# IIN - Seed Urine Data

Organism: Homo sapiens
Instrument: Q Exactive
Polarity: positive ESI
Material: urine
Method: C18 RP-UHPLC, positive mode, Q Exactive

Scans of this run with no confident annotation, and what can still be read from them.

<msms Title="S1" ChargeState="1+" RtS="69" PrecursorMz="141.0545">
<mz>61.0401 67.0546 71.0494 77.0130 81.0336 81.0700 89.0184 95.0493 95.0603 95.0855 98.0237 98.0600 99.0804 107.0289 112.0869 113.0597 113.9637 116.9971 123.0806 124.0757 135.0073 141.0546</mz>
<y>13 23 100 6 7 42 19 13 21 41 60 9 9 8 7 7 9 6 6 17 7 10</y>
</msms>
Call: Tentative composition C7H9O3+.
Peak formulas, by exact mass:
141.0546: precursor
113.0597: C6H9O2+ (loss of CO)
95.0493: C6H7O+ (loss of CH2O2)
81.0336: C5H5O+ (loss of C2H4O2)
71.0494: C4H7O+ (loss of C3H2O2)
67.0546: C5H7+ (loss of C2H2O3)

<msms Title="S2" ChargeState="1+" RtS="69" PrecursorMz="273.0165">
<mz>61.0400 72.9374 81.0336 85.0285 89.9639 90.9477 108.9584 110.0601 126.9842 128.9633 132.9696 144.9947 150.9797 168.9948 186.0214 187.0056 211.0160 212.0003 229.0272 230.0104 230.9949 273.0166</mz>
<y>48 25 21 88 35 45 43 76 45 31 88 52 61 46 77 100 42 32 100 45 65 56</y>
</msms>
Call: Probably not a sample metabolite as such: iron adduct ion, FeC8H13N2O5+.

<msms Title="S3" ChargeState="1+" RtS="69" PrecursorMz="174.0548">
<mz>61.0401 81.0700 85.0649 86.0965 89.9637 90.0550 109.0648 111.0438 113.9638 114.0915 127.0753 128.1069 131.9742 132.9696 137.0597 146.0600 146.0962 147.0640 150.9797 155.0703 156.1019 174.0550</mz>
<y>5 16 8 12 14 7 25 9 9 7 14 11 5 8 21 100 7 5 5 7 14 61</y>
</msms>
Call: Likely formula C10H7NO2 ([M+H]+, ion C10H8NO2+).

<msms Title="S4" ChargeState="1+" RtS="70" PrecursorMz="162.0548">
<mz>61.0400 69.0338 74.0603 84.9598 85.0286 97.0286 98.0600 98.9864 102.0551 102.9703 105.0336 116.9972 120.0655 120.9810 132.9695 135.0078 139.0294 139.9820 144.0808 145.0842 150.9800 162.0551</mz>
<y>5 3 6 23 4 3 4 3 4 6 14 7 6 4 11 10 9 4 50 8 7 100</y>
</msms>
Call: Ion formula C9H8NO2+; adduct and structure open. A better scan would help confirm this.

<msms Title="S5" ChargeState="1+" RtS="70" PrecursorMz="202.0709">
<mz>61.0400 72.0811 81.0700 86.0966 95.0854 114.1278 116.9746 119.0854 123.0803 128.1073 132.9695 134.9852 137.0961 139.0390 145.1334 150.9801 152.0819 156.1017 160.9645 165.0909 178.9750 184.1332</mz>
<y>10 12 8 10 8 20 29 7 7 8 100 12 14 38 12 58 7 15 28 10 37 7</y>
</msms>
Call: Ion formula C8H12NO5+; adduct and structure open. This ion alone may not settle the call. Some main peaks are unassigned, so the spectrum may be mixed.

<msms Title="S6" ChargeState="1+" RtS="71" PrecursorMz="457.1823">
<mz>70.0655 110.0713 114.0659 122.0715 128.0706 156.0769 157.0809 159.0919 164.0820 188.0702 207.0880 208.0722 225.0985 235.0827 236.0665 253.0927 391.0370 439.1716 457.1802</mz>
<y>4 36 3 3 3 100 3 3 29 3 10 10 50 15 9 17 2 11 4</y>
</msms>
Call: [M+H]+ of C21H24N6O6; a weak lead is NC(CC(=O)O)C(=O)NC(Cc1cnc[nH]1)C(=O)NC(Cc1c[nH]c2ccccc12)C(=O)O or something close to it.
Ranked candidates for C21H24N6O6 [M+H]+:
NC(CC(=O)O)C(=O)NC(Cc1cnc[nH]1)C(=O)NC(Cc1c[nH]c2ccccc12)C(=O)O: 36%
NC(Cc1c[nH]c2ccccc12)C(=O)NC(CC(=O)O)C(=O)NC(Cc1cnc[nH]1)C(=O)O: 3%
none of these: 61%
Peak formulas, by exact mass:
457.1802: precursor
439.1716: C21H23N6O5+ (loss of H2O)
253.0927: C10H13N4O4+
236.0665: C10H10N3O4+
235.0827: C10H11N4O3+
225.0985: C9H13N4O3+
208.0722: C9H10N3O3+
207.0880: C9H11N4O2+
164.0820: C8H10N3O+
156.0769: C6H10N3O2+
110.0713: C5H8N3+

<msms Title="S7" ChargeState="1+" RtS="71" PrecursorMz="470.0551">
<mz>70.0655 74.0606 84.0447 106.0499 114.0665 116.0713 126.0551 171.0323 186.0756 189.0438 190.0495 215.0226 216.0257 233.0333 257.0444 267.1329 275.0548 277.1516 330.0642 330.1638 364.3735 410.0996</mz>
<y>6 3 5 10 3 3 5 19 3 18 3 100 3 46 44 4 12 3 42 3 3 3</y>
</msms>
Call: By mass alone: 126.0551 C6H8NO2+, 106.0499 C3H8NO3+, 70.0655 C4H8N+.

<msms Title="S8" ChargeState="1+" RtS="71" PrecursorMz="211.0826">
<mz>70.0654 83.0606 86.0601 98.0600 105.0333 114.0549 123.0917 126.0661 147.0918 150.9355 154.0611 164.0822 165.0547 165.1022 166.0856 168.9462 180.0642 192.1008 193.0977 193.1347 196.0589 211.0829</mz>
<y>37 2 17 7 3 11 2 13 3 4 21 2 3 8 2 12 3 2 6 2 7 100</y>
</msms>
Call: [M+H]+ of C8H10N4O3; best candidate, uncertain: 1,3,7-trimethyluric acid, Cn1c(=O)c2c(nc(O)n2C)n(C)c1=O.
Ranked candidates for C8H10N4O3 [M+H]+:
1,3,7-trimethyluric acid, Cn1c(=O)c2c(nc(O)n2C)n(C)c1=O: 58%
1,3,9-trimethyluric acid, Cn1c(=O)c2[nH]c(=O)n(C)c2n(C)c1=O: 5%
1,7,9-trimethyl-3H-purine-2,6,8-trione, Cn1c(=O)[nH]c2c(c1=O)n(C)c(=O)n2C: 3%
none of these: 34%
Peak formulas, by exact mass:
211.0829: precursor
196.0589: C7H8N4O3+•
154.0611: C6H8N3O2+ (loss of C2H3NO)
126.0661: C5H8N3O+ (loss of C3H3NO2)
123.0917: C7H11N2+ (loss of CN2O3)
114.0549: C5H8NO2+ (loss of C3H3N3O)
98.0600: C5H8NO+
86.0601: C4H8NO+
83.0606: C4H7N2+
70.0654: C4H8N+

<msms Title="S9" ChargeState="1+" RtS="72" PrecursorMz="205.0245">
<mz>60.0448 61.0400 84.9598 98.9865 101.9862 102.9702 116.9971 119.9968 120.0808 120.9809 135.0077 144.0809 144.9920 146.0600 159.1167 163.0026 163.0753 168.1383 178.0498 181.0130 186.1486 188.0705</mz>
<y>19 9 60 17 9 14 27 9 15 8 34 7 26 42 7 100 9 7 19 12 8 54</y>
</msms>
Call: Probably not a sample metabolite as such: calcium adduct ion, CaC3H9N4O4+.

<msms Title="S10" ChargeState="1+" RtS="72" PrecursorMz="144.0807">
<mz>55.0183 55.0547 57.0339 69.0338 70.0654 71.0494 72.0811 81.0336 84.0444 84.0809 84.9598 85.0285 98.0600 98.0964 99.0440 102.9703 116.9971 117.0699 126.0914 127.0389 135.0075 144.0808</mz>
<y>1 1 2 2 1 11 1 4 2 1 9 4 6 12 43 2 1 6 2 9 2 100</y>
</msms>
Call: Tentative composition C10H10N+. A better scan would help confirm this.

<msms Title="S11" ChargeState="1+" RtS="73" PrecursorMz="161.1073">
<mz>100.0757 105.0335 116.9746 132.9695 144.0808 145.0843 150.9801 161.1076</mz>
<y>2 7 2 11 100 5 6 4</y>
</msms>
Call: Likely formula C10H12N2 ([M+H]+, ion C10H13N2+).
Ranked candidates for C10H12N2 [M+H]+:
Tryptamine, NCCc1c[nH]c2ccccc12: 17%
(2-methyl-3H-indol-5-yl)methanamine, CC1=Nc2ccc(CN)cc2C1: 5%
none of these: 78%
Peak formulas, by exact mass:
161.1076: precursor
144.0808: C10H10N+ (loss of NH3)

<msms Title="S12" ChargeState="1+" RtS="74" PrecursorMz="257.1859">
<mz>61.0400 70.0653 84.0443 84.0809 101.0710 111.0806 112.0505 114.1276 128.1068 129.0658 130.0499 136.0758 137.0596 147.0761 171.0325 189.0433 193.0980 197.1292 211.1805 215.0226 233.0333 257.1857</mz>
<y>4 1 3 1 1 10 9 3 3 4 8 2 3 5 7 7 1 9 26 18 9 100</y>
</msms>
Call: Likely formula C13H24N2O3 ([M+H]+, ion C13H25N2O3+).
Ranked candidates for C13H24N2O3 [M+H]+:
2-amino-6-(cyclohexanecarbonylamino)hexanoic acid, NC(CCCCNC(=O)C1CCCCC1)C(=O)O: 15%
CCCCC=CC(=O)NC(CCCCN)C(=O)O (in silico): 10%
none of these: 75%
Peak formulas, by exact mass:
257.1857: precursor
211.1805: C12H23N2O+ (loss of CH2O2)
197.1292: C10H17N2O2+ (loss of C3H8O)
147.0761: C5H11N2O3+
137.0596: C8H9O2+
136.0758: C8H10NO+
130.0499: C5H8NO3+
129.0658: C5H9N2O2+
128.1068: C7H14NO+
114.1276: C7H16N+
111.0806: C7H11O+
101.0710: C4H9N2O+
84.0809: C5H10N+
84.0443: C4H6NO+
70.0653: C4H8N+

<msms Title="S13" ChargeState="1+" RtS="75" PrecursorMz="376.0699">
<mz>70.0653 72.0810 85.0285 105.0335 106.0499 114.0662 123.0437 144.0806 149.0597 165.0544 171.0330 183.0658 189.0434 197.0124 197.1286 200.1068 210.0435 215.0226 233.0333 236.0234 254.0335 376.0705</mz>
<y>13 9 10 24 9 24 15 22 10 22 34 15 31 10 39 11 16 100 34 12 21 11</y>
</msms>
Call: By mass alone: 144.0806 C10H10N+, 114.0662 C4H8N3O+, 106.0499 C3H8NO3+, 85.0285 C4H5O2+, 72.0810 C4H10N+, 70.0653 C4H8N+.

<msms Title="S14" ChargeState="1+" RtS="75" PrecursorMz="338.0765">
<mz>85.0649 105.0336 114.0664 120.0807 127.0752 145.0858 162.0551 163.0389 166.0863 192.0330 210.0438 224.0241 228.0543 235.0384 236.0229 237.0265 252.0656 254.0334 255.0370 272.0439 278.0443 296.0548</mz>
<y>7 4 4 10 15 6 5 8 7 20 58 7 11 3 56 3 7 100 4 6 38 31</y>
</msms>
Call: By mass alone: 145.0858 C7H13O3+, 127.0752 C7H11O2+, 120.0807 C8H10N+, 85.0649 C5H9O+.

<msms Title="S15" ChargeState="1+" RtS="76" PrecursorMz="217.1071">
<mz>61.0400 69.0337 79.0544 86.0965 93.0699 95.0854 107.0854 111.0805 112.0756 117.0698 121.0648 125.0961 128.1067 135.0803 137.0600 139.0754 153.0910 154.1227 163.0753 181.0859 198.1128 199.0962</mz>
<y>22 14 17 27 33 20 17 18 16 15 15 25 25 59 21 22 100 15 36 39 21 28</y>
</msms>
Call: Precursor loses H2O to 199.0962, 2 H2O to 181.0859, 3 H2O to 163.0753, CH2O2 + H2O to 153.0910. By mass alone: 154.1227 C9H16NO+, 125.0961 C8H13O+, 112.0756 C6H10NO+, 111.0805 C7H11O+, 107.0854 C8H11+, 95.0854 C7H11+, 93.0699 C7H9+, 86.0965 C5H12N+, 79.0544 C6H7+, 69.0337 C4H5O+.

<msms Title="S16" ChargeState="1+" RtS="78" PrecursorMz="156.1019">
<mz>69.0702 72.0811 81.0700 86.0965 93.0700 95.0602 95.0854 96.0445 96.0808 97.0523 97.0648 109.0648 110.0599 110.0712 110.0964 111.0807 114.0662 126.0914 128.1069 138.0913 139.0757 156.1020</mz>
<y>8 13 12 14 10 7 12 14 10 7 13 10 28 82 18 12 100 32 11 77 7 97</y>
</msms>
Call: Ion formula C8H14NO2+; adduct and structure open.
Peak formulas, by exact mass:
156.1020: precursor
139.0757: C8H11O2+ (loss of NH3)
138.0913: C8H12NO+ (loss of H2O)
128.1069: C7H14NO+ (loss of CO)
126.0914: C7H12NO+ (loss of CH2O)
111.0807: C7H11O+ (loss of CH3NO)
110.0964: C7H12N+ (loss of CH2O2)
110.0599: C6H8NO+ (loss of C2H6O)
109.0648: C7H9O+ (loss of CH5NO)
97.0648: C6H9O+ (loss of C2H5NO)
96.0808: C6H10N+ (loss of C2H4O2)
96.0445: C5H6NO+ (loss of C3H8O)
95.0854: C7H11+ (loss of CH3NO2)
93.0700: C7H9+ (loss of CH5NO2)
86.0965: C5H12N+ (loss of C3H2O2)
81.0700: C6H9+ (loss of C2H5NO2)
72.0811: C4H10N+ (loss of C4H4O2)
69.0702: C5H9+ (loss of C3H5NO2)

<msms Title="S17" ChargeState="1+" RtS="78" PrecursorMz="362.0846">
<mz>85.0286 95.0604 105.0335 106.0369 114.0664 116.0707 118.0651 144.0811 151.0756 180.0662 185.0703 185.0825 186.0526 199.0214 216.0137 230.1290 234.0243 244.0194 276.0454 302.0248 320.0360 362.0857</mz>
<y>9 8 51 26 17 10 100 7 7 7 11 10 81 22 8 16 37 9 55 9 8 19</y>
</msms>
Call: Likely formula C15H17NO8 ([M+Na]+, ion C15H17NNaO8+).
Peak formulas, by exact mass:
362.0857: precursor
234.0243: C7H8NO8+
216.0137: C7H6NO7+
199.0214: C6H8NaO6+
186.0526: C9H9NNaO2+
180.0662: C9H10NO3+
151.0756: C9H11O2+
144.0811: C10H10N+
118.0651: C8H8N+
116.0707: C5H10NO2+
105.0335: C7H5O+
85.0286: C4H5O2+

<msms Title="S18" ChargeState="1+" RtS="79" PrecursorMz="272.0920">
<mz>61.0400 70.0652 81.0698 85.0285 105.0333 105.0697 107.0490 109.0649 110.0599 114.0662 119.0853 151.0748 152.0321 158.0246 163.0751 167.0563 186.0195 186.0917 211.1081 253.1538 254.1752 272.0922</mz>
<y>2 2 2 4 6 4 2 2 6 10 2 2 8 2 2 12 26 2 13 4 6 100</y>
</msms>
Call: Likely formula C10H19NO4S ([M+Na]+, ion C10H19NNaO4S+). A better scan would help confirm this.
Ranked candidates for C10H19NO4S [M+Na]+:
N-acetylfelinine*, CC(=O)NC(CSC(C)(C)CCO)C(=O)O: 28%
CCCCC(O)SCC(NC(C)=O)C(=O)O (in silico): 3%
none of these: 69%
Peak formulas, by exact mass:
272.0922: precursor
186.0917: C7H17NNaOS+ (loss of C3H2O3)
186.0195: C5H9NNaO3S+ (loss of C5H10O)
163.0751: C10H11O2+
158.0246: C4H9NNaO2S+
152.0321: C5H7NNaO3+
151.0748: C9H11O2+
119.0853: C9H11+
110.0599: C6H8NO+
109.0649: C7H9O+
107.0490: C7H7O+
105.0697: C8H9+
105.0333: C7H5O+
85.0285: C4H5O2+
81.0698: C6H9+
70.0652: C4H8N+

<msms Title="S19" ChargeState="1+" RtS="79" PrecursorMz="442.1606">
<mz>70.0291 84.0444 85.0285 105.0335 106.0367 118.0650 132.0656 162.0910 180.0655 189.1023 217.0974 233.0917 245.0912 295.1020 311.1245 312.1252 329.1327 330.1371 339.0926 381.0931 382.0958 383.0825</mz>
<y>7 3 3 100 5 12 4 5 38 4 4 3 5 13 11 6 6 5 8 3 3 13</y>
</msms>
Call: Tentative formulas, best first: C22H24N3O7+ (score 0.55, explains 81%). The first would be C22H23N3O7 as [M+H]+. If C22H24N3O7+: assigned ions: 311.1245 C14H19N2O6+, 245.0912 C13H13N2O3+, 180.0655 C9H10NO3+, 162.0910 C10H12NO+, 118.0650 C8H8N+, 105.0335 C7H5O+, 70.0291 C3H4NO+.

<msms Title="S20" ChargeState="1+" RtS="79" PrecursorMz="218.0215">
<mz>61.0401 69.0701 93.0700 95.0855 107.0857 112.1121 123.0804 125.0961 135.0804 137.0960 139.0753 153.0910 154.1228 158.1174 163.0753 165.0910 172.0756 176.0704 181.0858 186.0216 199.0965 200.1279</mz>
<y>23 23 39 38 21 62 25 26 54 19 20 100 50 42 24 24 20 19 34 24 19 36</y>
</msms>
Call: By mass alone: 69.0701 C5H9+.

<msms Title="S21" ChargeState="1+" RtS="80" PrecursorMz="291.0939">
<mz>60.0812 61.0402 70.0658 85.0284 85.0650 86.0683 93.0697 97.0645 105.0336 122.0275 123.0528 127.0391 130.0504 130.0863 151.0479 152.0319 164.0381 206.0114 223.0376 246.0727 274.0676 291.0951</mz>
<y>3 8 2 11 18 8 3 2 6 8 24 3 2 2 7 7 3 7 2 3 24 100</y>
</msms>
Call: Precursor loses NH3 to 274.0676, CH3NO to 246.0727. Tentative formulas, best first: C9H15N4O7+ (score 0.71, explains 80%); C12H16N2NaO5+ (score 0.08, explains 80%). If C9H15N4O7+: fragments: 274.0676 C9H12N3O7+, 246.0727 C8H12N3O6+, 130.0863 C6H12NO2+, 130.0504 C5H8NO3+, 127.0391 C6H7O3+, 105.0336 C7H5O+, 97.0645 C6H9O+, 93.0697 C7H9+, 85.0650 C5H9O+, 85.0284 C4H5O2+, 70.0658 C4H8N+, 60.0812 C3H10N+.

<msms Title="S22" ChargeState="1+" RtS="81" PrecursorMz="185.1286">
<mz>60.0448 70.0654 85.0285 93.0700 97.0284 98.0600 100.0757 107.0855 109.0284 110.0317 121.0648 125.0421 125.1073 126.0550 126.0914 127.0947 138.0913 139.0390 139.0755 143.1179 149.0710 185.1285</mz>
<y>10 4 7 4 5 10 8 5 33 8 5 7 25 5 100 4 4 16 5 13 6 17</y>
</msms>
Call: [M+H]+ of C9H16N2O2; best candidate, uncertain: N-[3-(2-oxopyrrolidin-1-yl)propyl]acetamide, CC(=O)NCCCN1CCCC1=O.
Ranked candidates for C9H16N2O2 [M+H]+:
N-[3-(2-oxopyrrolidin-1-yl)propyl]acetamide, CC(=O)NCCCN1CCCC1=O: 51%
none of these: 49%
Peak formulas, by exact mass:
185.1285: precursor
143.1179: C7H15N2O+ (loss of C2H2O)
139.0755: C8H11O2+ (loss of CH6N2)
138.0913: C8H12NO+ (loss of CH5NO)
126.0914: C7H12NO+ (loss of C2H5NO)
126.0550: C6H8NO2+ (loss of C3H9N)
125.1073: C7H13N2+ (loss of C2H4O2)
121.0648: C8H9O+ (loss of CH8N2O)
107.0855: C8H11+ (loss of CH6N2O2)
100.0757: C5H10NO+ (loss of C4H7NO)
98.0600: C5H8NO+ (loss of C4H9NO)
97.0284: C5H5O2+ (loss of C4H12N2)
93.0700: C7H9+ (loss of C2H8N2O2)
85.0285: C4H5O2+
60.0448: C2H6NO+
